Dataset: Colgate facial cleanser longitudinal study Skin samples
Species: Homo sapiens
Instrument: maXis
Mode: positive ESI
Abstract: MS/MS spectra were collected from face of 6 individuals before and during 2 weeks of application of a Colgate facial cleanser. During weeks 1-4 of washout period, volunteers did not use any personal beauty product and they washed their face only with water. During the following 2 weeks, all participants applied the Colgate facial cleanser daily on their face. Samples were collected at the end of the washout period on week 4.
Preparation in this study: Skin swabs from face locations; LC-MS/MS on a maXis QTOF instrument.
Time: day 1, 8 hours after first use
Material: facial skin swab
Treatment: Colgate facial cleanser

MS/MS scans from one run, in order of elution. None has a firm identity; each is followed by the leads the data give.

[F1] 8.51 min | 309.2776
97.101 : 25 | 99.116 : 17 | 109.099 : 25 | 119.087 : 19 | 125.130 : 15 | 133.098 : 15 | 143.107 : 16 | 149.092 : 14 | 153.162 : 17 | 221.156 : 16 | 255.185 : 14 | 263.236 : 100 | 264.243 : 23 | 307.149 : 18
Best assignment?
Likely the lipid FA 18:2 ethyl ester (C20H36O2, [M+H]+).

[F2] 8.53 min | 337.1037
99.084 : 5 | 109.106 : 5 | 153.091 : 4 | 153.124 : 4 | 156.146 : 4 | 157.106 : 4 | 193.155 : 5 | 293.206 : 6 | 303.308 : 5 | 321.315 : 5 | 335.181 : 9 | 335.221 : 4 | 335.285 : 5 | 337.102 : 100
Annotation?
Best ion formula, uncertain: C18H18NaO5+. This scan alone may not settle the call.

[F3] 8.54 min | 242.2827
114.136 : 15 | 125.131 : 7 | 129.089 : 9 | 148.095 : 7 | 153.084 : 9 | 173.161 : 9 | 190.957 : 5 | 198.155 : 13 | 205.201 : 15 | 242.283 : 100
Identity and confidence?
Ion formula C16H36N+; adduct and structure open. This scan alone may not settle the call.

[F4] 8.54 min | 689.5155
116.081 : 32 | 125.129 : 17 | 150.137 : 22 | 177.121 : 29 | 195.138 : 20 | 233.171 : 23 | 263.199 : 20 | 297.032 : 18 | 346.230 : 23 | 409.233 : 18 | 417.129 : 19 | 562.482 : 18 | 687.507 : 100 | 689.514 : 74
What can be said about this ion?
Best ion formula, uncertain: C36H74NaO10+. Another ion of the same compound would help confirm this.

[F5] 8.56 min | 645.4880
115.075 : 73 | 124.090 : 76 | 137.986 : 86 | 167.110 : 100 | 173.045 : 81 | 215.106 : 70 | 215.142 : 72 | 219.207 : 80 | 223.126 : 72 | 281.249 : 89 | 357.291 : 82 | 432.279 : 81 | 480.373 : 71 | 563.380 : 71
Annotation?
Best ion formula, uncertain: C34H70NaO9+. Another ion of the same compound would help confirm this.

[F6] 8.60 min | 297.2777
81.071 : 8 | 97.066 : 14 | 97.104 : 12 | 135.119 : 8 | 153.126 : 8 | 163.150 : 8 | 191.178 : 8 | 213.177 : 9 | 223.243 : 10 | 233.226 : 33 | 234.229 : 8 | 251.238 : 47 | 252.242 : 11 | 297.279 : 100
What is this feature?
Ion formula C19H37O2+; adduct and structure open. This scan alone may not settle the call.

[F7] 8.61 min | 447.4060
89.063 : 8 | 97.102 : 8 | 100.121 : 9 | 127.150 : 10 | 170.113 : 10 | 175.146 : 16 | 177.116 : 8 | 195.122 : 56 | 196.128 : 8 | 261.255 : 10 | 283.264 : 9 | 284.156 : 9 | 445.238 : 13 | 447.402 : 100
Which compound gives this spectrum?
Best ion formula, uncertain: C26H55O5+. This scan alone may not settle the call.

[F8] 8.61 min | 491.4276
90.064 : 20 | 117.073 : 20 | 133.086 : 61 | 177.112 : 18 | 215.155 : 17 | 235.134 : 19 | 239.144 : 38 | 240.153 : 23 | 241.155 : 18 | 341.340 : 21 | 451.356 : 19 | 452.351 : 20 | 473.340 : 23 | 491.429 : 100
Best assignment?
Ion formula C28H59O6+; adduct and structure open. This scan alone may not settle the call. Some main peaks are unassigned, so the spectrum may be mixed.

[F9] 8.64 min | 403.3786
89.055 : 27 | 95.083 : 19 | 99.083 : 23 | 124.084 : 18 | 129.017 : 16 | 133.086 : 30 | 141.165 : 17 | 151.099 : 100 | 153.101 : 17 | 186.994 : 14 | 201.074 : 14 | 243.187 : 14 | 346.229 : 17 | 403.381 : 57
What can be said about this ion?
Best ion formula, uncertain: C24H51O4+. Some main peaks are unassigned, so the spectrum may be mixed.

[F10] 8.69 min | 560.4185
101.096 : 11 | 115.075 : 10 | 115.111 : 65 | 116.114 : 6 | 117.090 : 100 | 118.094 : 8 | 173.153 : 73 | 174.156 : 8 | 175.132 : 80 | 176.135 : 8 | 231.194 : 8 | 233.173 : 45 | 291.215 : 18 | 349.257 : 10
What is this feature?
Formula candidates: C30H58NO8+ 0.10.

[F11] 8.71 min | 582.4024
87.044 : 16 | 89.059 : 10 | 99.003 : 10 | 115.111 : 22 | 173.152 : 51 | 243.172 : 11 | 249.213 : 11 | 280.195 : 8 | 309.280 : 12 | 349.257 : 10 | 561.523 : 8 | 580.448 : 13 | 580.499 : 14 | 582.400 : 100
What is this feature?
Small ions: 89.059 C4H9O2+, 87.044 C4H7O2+.

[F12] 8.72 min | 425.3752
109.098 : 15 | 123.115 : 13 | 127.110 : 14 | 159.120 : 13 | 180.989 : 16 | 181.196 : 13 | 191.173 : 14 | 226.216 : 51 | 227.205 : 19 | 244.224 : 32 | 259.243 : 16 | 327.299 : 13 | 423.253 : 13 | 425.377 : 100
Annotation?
Ion formula C30H49O+; adduct and structure open. This scan alone may not settle the call. Some main peaks are unassigned, so the spectrum may be mixed.

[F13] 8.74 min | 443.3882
95.085 : 25 "C7H11+" | 107.085 : 21 "C8H11+" | 109.101 : 40 "C8H13+" | 135.117 : 21 "C10H15+" | 177.161 : 46 | 191.177 : 18 | 195.172 : 27 | 203.178 : 28 "C15H23+" | 231.211 : 34 "C17H27+" | 269.229 : 19 | 407.367 : 22 "C30H47+ loss of 2 H2O" | 425.376 : 100 "C30H49O+ loss of H2O" | 426.381 : 43 | 443.387 : 50 "C30H51O2+ precursor"
Which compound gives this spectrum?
C30H51O2+; most likely C30H50O2 as [M+H]+. No structure assigned.

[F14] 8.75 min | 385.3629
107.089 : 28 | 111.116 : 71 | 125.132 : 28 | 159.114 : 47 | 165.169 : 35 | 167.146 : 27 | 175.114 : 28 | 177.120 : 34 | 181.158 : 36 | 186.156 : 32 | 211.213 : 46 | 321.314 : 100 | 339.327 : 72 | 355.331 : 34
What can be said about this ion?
Small ions: 125.132 C9H17+, 111.116 C8H15+.

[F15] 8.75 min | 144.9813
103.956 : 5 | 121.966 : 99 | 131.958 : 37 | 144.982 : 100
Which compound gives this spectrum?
Likely inorganic or metal-containing ion.

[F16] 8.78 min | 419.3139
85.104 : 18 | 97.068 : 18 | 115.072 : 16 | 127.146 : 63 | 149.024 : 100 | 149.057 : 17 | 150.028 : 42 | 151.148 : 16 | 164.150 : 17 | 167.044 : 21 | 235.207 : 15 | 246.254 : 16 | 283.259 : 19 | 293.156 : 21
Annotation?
C26H43O4+; most likely C26H42O4 as [M+H]+. No structure assigned. Some main peaks are unassigned, so the spectrum may be mixed.

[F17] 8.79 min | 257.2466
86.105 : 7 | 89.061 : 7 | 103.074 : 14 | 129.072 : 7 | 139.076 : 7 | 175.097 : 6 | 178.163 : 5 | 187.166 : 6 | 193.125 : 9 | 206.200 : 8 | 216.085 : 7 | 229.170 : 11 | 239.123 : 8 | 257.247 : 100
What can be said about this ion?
Best ion formula, uncertain: C16H33O2+. May be an in-source fragment.

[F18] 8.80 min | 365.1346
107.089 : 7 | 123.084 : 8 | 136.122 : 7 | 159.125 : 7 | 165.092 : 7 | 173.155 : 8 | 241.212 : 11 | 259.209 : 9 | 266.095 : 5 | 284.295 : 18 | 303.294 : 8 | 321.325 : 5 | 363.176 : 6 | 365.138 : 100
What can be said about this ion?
Best ion formula, uncertain: C20H22NaO5+. Another ion of the same compound would help confirm this.

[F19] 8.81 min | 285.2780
95.085 : 3 "C7H11+" | 103.076 : 4 "C5H11O2+" | 237.223 : 3 | 257.246 : 70 "C16H33O2+ loss of C2H4" | 258.251 : 17 | 275.257 : 12 | 285.277 : 100 "C18H37O2+ precursor"
Annotation?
[M+H]+ of C18H36O2; probably ethyl hexadecanoate, CCCCCCCCCCCCCCCC(=O)OCC or a near isomer.
Ranked candidates for C18H36O2 [M+H]+: ethyl hexadecanoate, CCCCCCCCCCCCCCCC(=O)OCC: 0.71 | something else: 0.29

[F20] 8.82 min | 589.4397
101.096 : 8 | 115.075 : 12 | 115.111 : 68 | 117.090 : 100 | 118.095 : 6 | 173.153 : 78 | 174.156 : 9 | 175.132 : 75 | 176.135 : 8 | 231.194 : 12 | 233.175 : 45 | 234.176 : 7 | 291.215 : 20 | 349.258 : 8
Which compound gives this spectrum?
Formula candidates: C31H61N2O8+ 0.20.

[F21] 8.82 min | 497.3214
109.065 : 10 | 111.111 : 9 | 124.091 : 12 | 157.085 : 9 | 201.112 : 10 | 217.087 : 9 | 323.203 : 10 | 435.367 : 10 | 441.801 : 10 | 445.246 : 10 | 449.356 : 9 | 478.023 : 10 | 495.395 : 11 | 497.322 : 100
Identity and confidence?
Best ion formula, uncertain: C31H45O5+. This scan alone may not settle the call.

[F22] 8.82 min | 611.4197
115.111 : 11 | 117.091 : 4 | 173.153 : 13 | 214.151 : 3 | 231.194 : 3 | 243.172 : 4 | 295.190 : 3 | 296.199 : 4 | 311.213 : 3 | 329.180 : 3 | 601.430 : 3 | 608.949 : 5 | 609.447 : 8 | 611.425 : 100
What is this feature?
No confident match or formula.

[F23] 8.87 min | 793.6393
117.090 : 13 "C6H13O2+" | 145.121 : 100 "C8H17O2+" | 146.128 : 7 | 147.125 : 5 | 175.131 : 9 | 217.181 : 5 | 233.172 : 24 | 289.238 : 26 "C16H33O4+" | 291.215 : 6 "C15H31O5+"
Which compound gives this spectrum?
Best ion formula, uncertain: C44H89O11+.

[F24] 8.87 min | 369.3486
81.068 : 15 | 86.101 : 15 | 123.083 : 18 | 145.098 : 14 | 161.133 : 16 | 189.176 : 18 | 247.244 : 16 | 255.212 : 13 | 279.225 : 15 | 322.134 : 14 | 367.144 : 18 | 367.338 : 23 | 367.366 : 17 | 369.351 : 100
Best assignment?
Best ion formula, uncertain: C27H45+. This scan alone may not settle the call.

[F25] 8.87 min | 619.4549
115.112 : 32 "C7H15O+" | 117.090 : 46 "C6H13O2+" | 173.153 : 100 "C10H21O2+" | 175.130 : 34 | 176.134 : 17 | 231.194 : 42 "C13H27O3+" | 233.173 : 29 "C12H25O4+" | 247.937 : 15 | 287.944 : 18 | 291.214 : 21 "C15H31O5+" | 311.291 : 20 | 349.260 : 30 "C18H37O6+" | 393.970 : 21 | 475.997 : 14
Which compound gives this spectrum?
Best ion formula, uncertain: C37H63O7+.

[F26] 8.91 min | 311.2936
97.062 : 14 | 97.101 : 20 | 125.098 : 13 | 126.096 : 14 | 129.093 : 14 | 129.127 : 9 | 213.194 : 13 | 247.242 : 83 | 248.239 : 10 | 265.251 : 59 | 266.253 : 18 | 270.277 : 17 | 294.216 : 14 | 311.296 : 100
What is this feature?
C20H39O2+; most likely C20H38O2 as [M+H]+. No structure assigned.

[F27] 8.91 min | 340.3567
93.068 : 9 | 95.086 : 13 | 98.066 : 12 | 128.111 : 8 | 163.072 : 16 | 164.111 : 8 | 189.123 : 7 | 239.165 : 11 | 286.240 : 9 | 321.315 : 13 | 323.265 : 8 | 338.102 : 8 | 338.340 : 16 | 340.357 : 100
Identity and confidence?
Best ion formula, uncertain: C22H46NO+. This scan alone may not settle the call.

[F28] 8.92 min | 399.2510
84.046 : 10 | 109.101 : 12 "C8H13+" | 111.079 : 9 "C7H11O+" | 125.093 : 10 | 143.104 : 15 | 171.138 : 51 "C10H19O2+" | 199.072 : 23 "C6H16O5P+" | 211.204 : 100 "C14H27O+" | 212.217 : 11 | 237.214 : 13 | 299.159 : 19 "C12H28O6P+" | 351.320 : 10 | 381.377 : 16 | 397.218 : 15
What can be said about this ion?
Tentatively Tri(butoxyethyl)phosphate, CCCCOCCOP(=O)(OCCOCCCC)OCCOCCCC (C18H39O7P, [M+H]+).
Ranked candidates for C18H39O7P [M+H]+: Tri(butoxyethyl)phosphate, CCCCOCCOP(=O)(OCCOCCCC)OCCOCCCC: 0.63 | tris[1-(2-methylpropoxy)ethyl] phosphate, CC(C)COC(C)OP(=O)(OC(C)OCC(C)C)OC(C)OCC(C)C: 0.04 | something else: 0.33

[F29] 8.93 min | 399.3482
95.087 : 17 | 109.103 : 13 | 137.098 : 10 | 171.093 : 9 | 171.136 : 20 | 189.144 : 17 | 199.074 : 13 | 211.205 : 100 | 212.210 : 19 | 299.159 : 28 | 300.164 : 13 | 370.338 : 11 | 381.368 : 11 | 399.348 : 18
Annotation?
Best ion formula, uncertain: C24H47O4+.
